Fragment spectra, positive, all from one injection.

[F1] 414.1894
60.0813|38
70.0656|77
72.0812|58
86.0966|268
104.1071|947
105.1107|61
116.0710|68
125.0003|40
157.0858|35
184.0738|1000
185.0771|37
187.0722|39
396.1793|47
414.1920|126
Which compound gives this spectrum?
A weak lead: LPC 8:1;O2, C16H32NO9P, [M+H]+. RT 2.3 min.
Peak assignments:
70.0656 = C4H8N+
72.0812 = C4H10N+
86.0966 = C5H12N+
104.1071 = C5H14NO+
116.0710 = C5H10NO2+
184.0738 = C5H15NO4P+
396.1793 = C16H31NO8P+ (H2O lost)
414.1920 = C16H33NO9P+ precursor

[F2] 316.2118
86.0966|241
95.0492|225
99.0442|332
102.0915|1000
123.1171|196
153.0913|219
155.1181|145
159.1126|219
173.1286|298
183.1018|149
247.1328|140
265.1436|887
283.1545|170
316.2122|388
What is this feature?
C16H30NO5+; most likely C16H29NO5 as [M+H]+. No structure assigned. This scan alone may not settle the call. RT 2.2 min.
Chance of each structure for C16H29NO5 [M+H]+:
COC(=O)CCC(=O)OCCN1C(C)(C)CC(O)CC1(C)C: 0.11
something else: 0.89
Peak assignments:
86.0966 = C5H12N+
95.0492 = C6H7O+
99.0442 = C5H7O2+
102.0915 = C5H12NO+
123.1171 = C9H15+ (C7H15NO5 lost)
153.0913 = C9H13O2+ (C7H17NO3 lost)
183.1018 = C10H15O3+ (C6H15NO2 lost)
316.2122 = C16H30NO5+ precursor

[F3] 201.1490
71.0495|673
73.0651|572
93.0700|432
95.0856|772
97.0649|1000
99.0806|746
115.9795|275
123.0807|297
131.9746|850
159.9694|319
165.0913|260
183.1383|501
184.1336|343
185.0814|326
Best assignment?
C11H21O3+; most likely C11H20O3 as [M+H]+. No structure assigned. RT 2.3 min.
Peak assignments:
71.0495 = C4H7O+ (C7H14O2 lost)
73.0651 = C4H9O+ (C7H12O2 lost)
93.0700 = C7H9+ (C4H12O3 lost)
95.0856 = C7H11+ (C4H10O3 lost)
97.0649 = C6H9O+ (C5H12O2 lost)
99.0806 = C6H11O+ (C5H10O2 lost)
123.0807 = C8H11O+ (C3H10O2 lost)
183.1383 = C11H19O2+ (H2O lost)

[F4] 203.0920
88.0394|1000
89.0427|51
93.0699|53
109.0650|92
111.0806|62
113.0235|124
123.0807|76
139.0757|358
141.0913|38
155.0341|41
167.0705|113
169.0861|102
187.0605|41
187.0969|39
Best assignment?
Best ion formula, uncertain: C9H15O5+. Much of the strong signal is not assigned to this ion. RT 2.1 min.

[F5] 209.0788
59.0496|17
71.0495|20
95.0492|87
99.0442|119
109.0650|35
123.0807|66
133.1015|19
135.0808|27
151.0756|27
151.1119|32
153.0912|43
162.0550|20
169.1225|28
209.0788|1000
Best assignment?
C9H14NaO4+; most likely C9H14O4 as [M+Na]+. No structure assigned. This ion alone may not settle the call. RT 2.3 min.
Peak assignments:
59.0496 = C3H7O+ (C6H7NaO3 lost)
71.0495 = C4H7O+ (C5H7NaO3 lost)
95.0492 = C6H7O+ (C3H7NaO3 lost)
99.0442 = C5H7O2+ (C4H7NaO2 lost)
109.0650 = C7H9O+ (C2H5NaO3 lost)
123.0807 = C8H11O+ (CH3NaO3 lost)
135.0808 = C9H11O+ (H3NaO3 lost)
151.0756 = C9H11O2+ (H3NaO2 lost)
209.0788 = C9H14NaO4+ precursor

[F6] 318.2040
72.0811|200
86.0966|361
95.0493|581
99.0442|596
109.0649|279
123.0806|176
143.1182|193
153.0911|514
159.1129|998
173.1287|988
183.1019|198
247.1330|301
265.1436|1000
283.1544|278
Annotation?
C14H28N3O5+; most likely C14H27N3O5 as [M+H]+. No structure assigned. This scan alone may not settle the call. RT 2.2 min.
Peak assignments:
72.0811 = C4H10N+
86.0966 = C5H12N+
95.0493 = C6H7O+
99.0442 = C5H7O2+
109.0649 = C7H9O+
123.0806 = C8H11O+ (C6H17N3O4 lost)
143.1182 = C7H15N2O+ (C7H13NO4 lost)
153.0911 = C9H13O2+ (C5H15N3O3 lost)
159.1129 = C7H15N2O2+ (C7H13NO3 lost)
173.1287 = C8H17N2O2+ (C6H11NO3 lost)
183.1019 = C10H15O3+ (C4H13N3O2 lost)

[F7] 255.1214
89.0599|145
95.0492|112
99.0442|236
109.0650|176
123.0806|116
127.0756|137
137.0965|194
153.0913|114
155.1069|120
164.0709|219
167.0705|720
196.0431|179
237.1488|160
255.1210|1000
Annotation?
Low-mass fragments fit 155.1069 C9H15O2+, 137.0965 C9H13O+, 127.0756 C7H11O2+, 123.0806 C8H11O+, 109.0650 C7H9O+, 99.0442 C5H7O2+, 95.0492 C6H7O+, 89.0599 C4H9O2+. Formula: undetermined. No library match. RT 2.4 min.

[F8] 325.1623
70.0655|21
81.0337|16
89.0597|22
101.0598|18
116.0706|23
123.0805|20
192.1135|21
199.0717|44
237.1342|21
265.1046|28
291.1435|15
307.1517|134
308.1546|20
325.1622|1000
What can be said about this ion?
Precursor loses H2O to 307.1517. Low-mass fragments fit 123.0805 C8H11O+, 116.0706 C5H10NO2+, 101.0598 C5H9O2+, 89.0597 C4H9O2+, 81.0337 C5H5O+, 70.0655 C4H8N+. Formula: undetermined. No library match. RT 2.3 min.

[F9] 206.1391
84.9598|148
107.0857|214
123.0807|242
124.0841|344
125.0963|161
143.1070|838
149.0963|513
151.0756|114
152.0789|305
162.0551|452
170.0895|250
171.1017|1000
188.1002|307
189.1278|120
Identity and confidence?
C9H20NO4+; most likely C9H16O4 as [M+NH4]+. No structure assigned. RT 2.3 min.

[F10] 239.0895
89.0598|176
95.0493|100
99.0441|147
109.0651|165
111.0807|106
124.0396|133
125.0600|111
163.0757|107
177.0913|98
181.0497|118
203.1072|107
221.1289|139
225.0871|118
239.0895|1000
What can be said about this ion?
C10H16NaO5+; most likely C10H16O5 as [M+Na]+. No structure assigned. This ion alone may not settle the call. RT 2.4 min.
Peak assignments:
89.0598 = C4H9O2+ (C6H7NaO3 lost)
95.0493 = C6H7O+ (C4H9NaO4 lost)
99.0441 = C5H7O2+ (C5H9NaO3 lost)
109.0651 = C7H9O+ (C3H7NaO4 lost)
111.0807 = C7H11O+ (C3H5NaO4 lost)
125.0600 = C7H9O2+ (C3H7NaO3 lost)
163.0757 = C10H11O2+ (H5NaO3 lost)
239.0895 = C10H16NaO5+ precursor

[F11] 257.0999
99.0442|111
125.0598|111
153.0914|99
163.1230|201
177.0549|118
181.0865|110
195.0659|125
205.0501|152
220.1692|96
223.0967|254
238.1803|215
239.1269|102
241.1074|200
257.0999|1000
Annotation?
The ion is C10H18NaO6+. This ion alone may not settle the call. RT 2.2 min.

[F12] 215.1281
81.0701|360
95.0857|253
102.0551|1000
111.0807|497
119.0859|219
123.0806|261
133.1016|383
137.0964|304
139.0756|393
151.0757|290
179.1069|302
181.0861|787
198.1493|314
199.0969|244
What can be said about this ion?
Precursor loses 2 H2O to 179.1069. Low-mass fragments fit 137.0964 C9H13O+, 123.0806 C8H11O+, 111.0807 C7H11O+, 95.0857 C7H11+, 81.0701 C6H9+. Formula: undetermined. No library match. RT 2.4 min.

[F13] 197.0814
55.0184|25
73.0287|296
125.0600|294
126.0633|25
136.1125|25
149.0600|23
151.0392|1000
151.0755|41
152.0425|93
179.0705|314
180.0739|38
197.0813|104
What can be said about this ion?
[M+H]+ of C10H12O4; best candidate, uncertain: beta-Hydroxypropiovanillone, COc1cc(C(=O)CCO)ccc1O. Likely class: Organooxygen compounds. RT 2.2 min.
Chance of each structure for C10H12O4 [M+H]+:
beta-Hydroxypropiovanillone, COc1cc(C(=O)CCO)ccc1O: 0.57
3-hydroxy-1-(3-hydroxy-4-methoxyphenyl)propan-1-one, COc1ccc(C(=O)CCO)cc1O: 0.03
something else: 0.40
Peak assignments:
73.0287 = C3H5O2+ (C7H8O2 lost)
125.0600 = C7H9O2+ (C3H4O2 lost)
151.0392 = C8H7O3+ (C2H6O lost)
151.0755 = C9H11O2+ (CH2O2 lost)
179.0705 = C10H11O3+ (H2O lost)
197.0813 = C10H13O4+ precursor

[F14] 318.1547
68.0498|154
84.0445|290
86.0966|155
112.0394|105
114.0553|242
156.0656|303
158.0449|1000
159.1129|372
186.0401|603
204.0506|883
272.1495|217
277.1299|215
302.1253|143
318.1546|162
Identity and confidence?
Best ion formula, uncertain: C14H24NO7+. RT 2.1 min.
Peak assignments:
68.0498 = C4H6N+
84.0445 = C4H6NO+
86.0966 = C5H12N+
112.0394 = C5H6NO2+
114.0553 = C5H8NO2+
156.0656 = C7H10NO3+ (C7H14O4 lost)
158.0449 = C6H8NO4+ (C8H16O3 lost)
186.0401 = C7H8NO5+ (C7H16O2 lost)
204.0506 = C7H10NO6+ (C7H14O lost)
272.1495 = C13H22NO5+ (CH2O2 lost)
277.1299 = C12H21O7+ (C2H3N lost)
302.1253 = C13H20NO7+ (CH4 lost)
318.1546 = C14H24NO7+ precursor

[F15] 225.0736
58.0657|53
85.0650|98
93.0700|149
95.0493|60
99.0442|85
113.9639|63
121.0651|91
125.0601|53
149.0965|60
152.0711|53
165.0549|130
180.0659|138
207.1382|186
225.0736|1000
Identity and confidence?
C9H14NaO5+; most likely C9H14O5 as [M+Na]+. No structure assigned. RT 2.1 min.
Peak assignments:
85.0650 = C5H9O+ (C4H5NaO4 lost)
93.0700 = C7H9+ (C2H5NaO5 lost)
95.0493 = C6H7O+ (C3H7NaO4 lost)
99.0442 = C5H7O2+ (C4H7NaO3 lost)
121.0651 = C8H9O+ (CH5NaO4 lost)
125.0601 = C7H9O2+ (C2H5NaO3 lost)
165.0549 = C9H9O3+ (H5NaO2 lost)
225.0736 = C9H14NaO5+ precursor

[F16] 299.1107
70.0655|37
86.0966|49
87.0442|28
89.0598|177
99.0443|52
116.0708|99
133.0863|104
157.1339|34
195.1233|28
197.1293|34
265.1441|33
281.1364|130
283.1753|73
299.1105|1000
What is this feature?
Low-mass fragments fit 133.0863 C6H13O3+, 116.0708 C5H10NO2+, 99.0443 C5H7O2+, 89.0598 C4H9O2+, 87.0442 C4H7O2+, 86.0966 C5H12N+, 70.0655 C4H8N+. Formula: undetermined. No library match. RT 2.2 min.

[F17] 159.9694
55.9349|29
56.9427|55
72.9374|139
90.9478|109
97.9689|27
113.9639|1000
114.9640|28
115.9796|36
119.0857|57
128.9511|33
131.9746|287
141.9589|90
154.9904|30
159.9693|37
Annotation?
Reads as inorganic or metal-containing ion. RT 2.4 min.

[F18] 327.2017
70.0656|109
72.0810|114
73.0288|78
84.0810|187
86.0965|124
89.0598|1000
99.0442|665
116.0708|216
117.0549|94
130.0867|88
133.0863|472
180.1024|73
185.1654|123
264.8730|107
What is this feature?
Low-mass fragments fit 133.0863 C6H13O3+, 130.0867 C6H12NO2+, 117.0549 C5H9O3+, 116.0708 C5H10NO2+, 99.0442 C5H7O2+, 89.0598 C4H9O2+, 86.0965 C5H12N+, 84.0810 C5H10N+, 73.0288 C3H5O2+, 72.0810 C4H10N+, 70.0656 C4H8N+. Formula: undetermined. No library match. RT 2.3 min.

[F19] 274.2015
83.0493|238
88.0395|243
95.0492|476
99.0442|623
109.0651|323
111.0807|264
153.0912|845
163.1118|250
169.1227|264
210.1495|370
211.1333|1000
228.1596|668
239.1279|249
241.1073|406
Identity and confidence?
Best ion formula, uncertain: C14H28NO4+. RT 2.3 min.
Peak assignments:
83.0493 = C5H7O+ (C9H21NO3 lost)
95.0492 = C6H7O+ (C8H21NO3 lost)
99.0442 = C5H7O2+ (C9H21NO2 lost)
109.0651 = C7H9O+ (C7H19NO3 lost)
111.0807 = C7H11O+ (C7H17NO3 lost)
163.1118 = C11H15O+ (C3H13NO3 lost)
169.1227 = C10H17O2+ (C4H11NO2 lost)
210.1495 = C12H20NO2+ (C2H8O2 lost)
211.1333 = C12H19O3+ (C2H9NO lost)
228.1596 = C12H22NO3+ (C2H6O lost)

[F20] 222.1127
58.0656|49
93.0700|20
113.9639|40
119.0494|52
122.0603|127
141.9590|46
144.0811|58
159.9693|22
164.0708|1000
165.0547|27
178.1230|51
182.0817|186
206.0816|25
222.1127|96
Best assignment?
C12H16NO3+; most likely C12H15NO3 as [M+H]+. No structure assigned. RT 2.4 min.
Peak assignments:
58.0656 = C3H8N+ (C9H8O3 lost)
119.0494 = C8H7O+ (C4H9NO2 lost)
122.0603 = C7H8NO+ (C5H8O2 lost)
144.0811 = C10H10N+ (C2H6O3 lost)
164.0708 = C9H10NO2+ (C3H6O lost)
178.1230 = C11H16NO+ (CO2 lost)
182.0817 = C9H12NO3+ (C3H4 lost)
222.1127 = C12H16NO3+ precursor

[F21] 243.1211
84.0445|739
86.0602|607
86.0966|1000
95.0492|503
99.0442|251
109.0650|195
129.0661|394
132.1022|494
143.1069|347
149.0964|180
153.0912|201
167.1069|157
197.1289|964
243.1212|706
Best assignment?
Low-mass fragments fit 149.0964 C10H13O+, 143.1069 C8H15O2+, 132.1022 C6H14NO2+, 109.0650 C7H9O+, 99.0442 C5H7O2+, 95.0492 C6H7O+, 86.0966 C5H12N+, 86.0602 C4H8NO+, 84.0445 C4H6NO+. Formula: undetermined. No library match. RT 2.2 min.

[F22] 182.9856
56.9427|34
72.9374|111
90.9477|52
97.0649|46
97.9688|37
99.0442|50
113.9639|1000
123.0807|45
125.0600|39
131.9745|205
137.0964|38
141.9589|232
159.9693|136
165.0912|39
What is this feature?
Reads as inorganic or metal-containing ion. RT 2.1 min.

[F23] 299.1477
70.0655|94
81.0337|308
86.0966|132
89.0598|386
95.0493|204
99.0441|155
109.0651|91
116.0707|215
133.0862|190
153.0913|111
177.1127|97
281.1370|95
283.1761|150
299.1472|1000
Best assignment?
Precursor loses H2O to 281.1370. Low-mass fragments fit 133.0862 C6H13O3+, 116.0707 C5H10NO2+, 109.0651 C7H9O+, 99.0441 C5H7O2+, 95.0493 C6H7O+, 89.0598 C4H9O2+, 86.0966 C5H12N+, 81.0337 C5H5O+, 70.0655 C4H8N+. Formula: undetermined. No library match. RT 2.2 min.

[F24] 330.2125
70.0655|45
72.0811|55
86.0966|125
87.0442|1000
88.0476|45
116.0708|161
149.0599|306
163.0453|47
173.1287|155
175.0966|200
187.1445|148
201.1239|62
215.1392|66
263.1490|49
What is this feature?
Low-mass fragments fit 173.1287 C8H17N2O2+, 116.0708 C5H10NO2+, 87.0442 C4H7O2+, 86.0966 C5H12N+, 72.0811 C4H10N+. Formula: undetermined. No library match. RT 2.1 min.

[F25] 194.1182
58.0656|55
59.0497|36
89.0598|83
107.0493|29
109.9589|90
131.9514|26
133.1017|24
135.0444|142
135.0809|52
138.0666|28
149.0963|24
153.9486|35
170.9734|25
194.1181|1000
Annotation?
Best ion formula, uncertain: C11H16NO2+. RT 2.3 min.
Chance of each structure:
(4-carboxyphenyl)methyl-trimethylazanium, C[N+](C)(C)Cc1ccc(C(=O)O)cc1 as [M]+: 0.23
1,3-Benzodioxolylbutanamine, CCC(N)Cc1ccc2c(c1)OCO2 as [M+H]+: 0.08
something else: 0.69
Peak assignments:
58.0656 = C3H8N+ (C8H8O2 lost)
59.0497 = C3H7O+ (C8H9NO lost)
107.0493 = C7H7O+ (C4H9NO lost)
133.1017 = C10H13+ (CH3NO2 lost)
135.0444 = C8H7O2+ (C3H9N lost)
135.0809 = C9H11O+ (C2H5NO lost)
149.0963 = C10H13O+ (CH3NO lost)
194.1181 = C11H16NO2+ precursor

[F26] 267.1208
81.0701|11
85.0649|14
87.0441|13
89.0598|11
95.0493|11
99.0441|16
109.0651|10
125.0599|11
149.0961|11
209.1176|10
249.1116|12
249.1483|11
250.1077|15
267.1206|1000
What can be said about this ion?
C12H20NaO5+; most likely C12H20O5 as [M+Na]+. No structure assigned. This scan alone may not settle the call. RT 2.3 min.
Peak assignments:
81.0701 = C6H9+ (C6H11NaO5 lost)
85.0649 = C5H9O+ (C7H11NaO4 lost)
87.0441 = C4H7O2+ (C8H13NaO3 lost)
89.0598 = C4H9O2+ (C8H11NaO3 lost)
95.0493 = C6H7O+ (C6H13NaO4 lost)
99.0441 = C5H7O2+ (C7H13NaO3 lost)
109.0651 = C7H9O+ (C5H11NaO4 lost)
125.0599 = C7H9O2+ (C5H11NaO3 lost)
149.0961 = C10H13O+ (C2H7NaO4 lost)
209.1176 = C12H17O3+ (H3NaO2 lost)
267.1206 = C12H20NaO5+ precursor

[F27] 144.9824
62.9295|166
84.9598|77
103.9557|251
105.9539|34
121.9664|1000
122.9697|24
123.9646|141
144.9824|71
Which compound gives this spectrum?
Reads as inorganic or metal-containing ion. RT 2.2 min.

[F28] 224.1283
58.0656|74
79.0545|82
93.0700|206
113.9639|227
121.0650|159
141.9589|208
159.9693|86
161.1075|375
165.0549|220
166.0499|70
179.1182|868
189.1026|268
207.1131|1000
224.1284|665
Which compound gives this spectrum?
Best ion formula, uncertain: C12H18NO3+. Much of the strong signal is not assigned to this ion. RT 2.2 min.

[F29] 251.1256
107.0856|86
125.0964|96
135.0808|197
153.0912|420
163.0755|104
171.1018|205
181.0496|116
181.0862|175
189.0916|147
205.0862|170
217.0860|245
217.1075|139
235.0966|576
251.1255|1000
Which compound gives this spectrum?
Best ion formula, uncertain: C12H20NaO4+. RT 2.1 min.
Peak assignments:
107.0856 = C8H11+ (C4H9NaO4 lost)
125.0964 = C8H13O+ (C4H7NaO3 lost)
135.0808 = C9H11O+ (C3H9NaO3 lost)
153.0912 = C9H13O2+ (C3H7NaO2 lost)
163.0755 = C10H11O2+ (C2H9NaO2 lost)
171.1018 = C9H15O3+ (C3H5NaO lost)
181.0862 = C10H13O3+ (C2H7NaO lost)
251.1255 = C12H20NaO4+ precursor

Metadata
Species: Homo sapiens
Mass spectrometer: Q Exactive
Study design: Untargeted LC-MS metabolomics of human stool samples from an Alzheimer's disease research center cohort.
Material: stool
Study: U19 Stanford ADRC Samples
